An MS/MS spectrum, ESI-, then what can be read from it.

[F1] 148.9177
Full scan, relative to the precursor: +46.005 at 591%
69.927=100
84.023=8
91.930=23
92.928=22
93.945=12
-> Reads as inorganic or metal-containing ion. It comes off at 93 s. Collision energy 21.5.

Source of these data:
Sample origin: Solanum lycopersicum
Instrument: Thermo Q Exactive Plus Orbitrap
Preparation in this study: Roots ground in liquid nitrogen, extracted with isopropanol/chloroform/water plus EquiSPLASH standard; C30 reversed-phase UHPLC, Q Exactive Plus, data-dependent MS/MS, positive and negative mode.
Run details: extract: isopropanol/chloroform/methanol lipid extraction; treatment: hypoxia (48 h waterlogging); method: C30 reversed phase, negative mode; material: roots; strain: Moneymaker
Project: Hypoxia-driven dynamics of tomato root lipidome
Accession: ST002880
